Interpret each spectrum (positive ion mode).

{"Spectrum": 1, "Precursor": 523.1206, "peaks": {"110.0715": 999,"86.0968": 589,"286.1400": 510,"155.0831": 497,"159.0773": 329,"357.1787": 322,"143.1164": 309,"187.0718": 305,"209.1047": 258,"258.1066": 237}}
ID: Low-mass fragments fit 110.0715 C5H8N3+, 86.0968 C5H12N+. Formula: undetermined. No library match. Observed at 3.9 min.

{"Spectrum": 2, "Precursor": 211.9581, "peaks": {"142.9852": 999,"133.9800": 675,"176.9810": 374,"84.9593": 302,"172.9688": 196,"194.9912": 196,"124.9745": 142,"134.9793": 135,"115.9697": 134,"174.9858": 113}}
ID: Reads as inorganic or metal-containing ion. Observed at 0.9 min.

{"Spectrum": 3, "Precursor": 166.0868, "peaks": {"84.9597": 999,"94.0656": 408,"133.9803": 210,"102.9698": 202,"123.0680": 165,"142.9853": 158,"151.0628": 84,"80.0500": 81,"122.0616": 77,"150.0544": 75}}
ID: Ion C9H12NO2+, likely [M+H]+ of C9H11NO2; structure open. Much of the strong signal is not assigned to this ion. Observed at 4.2 min.

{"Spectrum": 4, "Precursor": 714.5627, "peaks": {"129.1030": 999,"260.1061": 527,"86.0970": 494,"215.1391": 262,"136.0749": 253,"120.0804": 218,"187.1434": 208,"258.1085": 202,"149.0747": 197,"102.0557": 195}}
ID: Low-mass fragments fit 129.1030 C6H13N2O+, 120.0804 C8H10N+, 102.0557 C4H8NO2+, 86.0970 C5H12N+. Formula: undetermined. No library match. Observed at 4.0 min.

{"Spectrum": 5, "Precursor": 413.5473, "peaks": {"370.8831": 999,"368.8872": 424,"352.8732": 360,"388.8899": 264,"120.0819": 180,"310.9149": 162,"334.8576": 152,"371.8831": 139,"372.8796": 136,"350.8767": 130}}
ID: Reads as inorganic or metal-containing ion. Observed at 3.1 min.

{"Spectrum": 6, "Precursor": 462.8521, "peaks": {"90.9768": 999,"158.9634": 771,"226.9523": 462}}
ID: Likely salt cluster ion: C4H8O10Cl2Na6K+. Observed at 11.7 min.

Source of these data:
Organism or sample type: Mus musculus
MS platform: impact
Preparation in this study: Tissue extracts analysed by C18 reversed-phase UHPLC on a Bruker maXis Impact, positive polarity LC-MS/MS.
Method: C18 RP-UHPLC positive maXis Impact
Material: vagina
Treatment: Candida colonization
Keywords: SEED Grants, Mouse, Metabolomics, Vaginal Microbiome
